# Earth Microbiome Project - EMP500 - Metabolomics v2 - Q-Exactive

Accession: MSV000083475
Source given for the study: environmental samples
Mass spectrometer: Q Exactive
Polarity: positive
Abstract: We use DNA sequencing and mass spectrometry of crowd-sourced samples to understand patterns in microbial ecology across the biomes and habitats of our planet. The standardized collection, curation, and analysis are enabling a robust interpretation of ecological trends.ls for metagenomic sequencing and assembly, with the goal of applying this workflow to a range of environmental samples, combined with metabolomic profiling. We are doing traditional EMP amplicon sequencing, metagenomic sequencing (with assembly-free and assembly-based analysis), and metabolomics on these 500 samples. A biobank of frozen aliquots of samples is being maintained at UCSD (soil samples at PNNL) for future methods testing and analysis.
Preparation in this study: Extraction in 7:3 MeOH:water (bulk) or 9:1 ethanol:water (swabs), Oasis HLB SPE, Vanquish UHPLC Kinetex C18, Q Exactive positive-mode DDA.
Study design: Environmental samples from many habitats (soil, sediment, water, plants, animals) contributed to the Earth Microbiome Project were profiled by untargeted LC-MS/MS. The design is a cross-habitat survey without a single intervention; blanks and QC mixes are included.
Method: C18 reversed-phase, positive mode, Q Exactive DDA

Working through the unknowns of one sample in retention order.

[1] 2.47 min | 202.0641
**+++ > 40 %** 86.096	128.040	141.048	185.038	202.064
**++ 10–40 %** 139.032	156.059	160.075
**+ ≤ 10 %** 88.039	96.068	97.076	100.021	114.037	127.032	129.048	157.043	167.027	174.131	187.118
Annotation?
[M+H]+ of C7H11N3O2S; best candidate, uncertain: Ovothiol A, Cn1cnc(S)c1CC(N)C(=O)O. Class: Carboxylic acids and derivatives. Confidence 0.53.
Possible structures for C7H11N3O2S [M+H]+ (probability): Ovothiol A, Cn1cnc(S)c1CC(N)C(=O)O, p=53%; Cn1cnc(CC(N)C(=O)O)c1S, p=9%; Cn1c(CC(N)C(=O)O)c[nH]c1=S, p=5%; none of these, p=33%
Assigned peaks: 86.096 = C5H12N+; 100.021 = C4H6NS+; 114.037 = C5H8NS+; 127.032 = C5H7N2S+; 129.048 = C5H9N2S+; 139.032 = C6H7N2S+; 141.048 = C6H9N2S+; 156.059 = C6H10N3S+; 157.043 = C6H9N2OS+; 167.027 = C7H7N2OS+; 185.038 = C7H9N2O2S+; 202.064 = C7H12N3O2S+ precursor

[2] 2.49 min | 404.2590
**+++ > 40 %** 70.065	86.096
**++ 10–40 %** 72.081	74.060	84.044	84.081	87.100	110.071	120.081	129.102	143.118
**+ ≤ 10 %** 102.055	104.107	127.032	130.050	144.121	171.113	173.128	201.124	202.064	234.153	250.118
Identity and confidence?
Ion formula probably C18H35N4O6+. The selected precursor is its M+1 isotope peak. Confidence 0.59.

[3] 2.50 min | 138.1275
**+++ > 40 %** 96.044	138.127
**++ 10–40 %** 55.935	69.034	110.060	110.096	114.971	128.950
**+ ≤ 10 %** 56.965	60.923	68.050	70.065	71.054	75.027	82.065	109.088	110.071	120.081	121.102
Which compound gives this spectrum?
Ion C9H16N+, likely [M+H]+ of C9H15N; structure open.
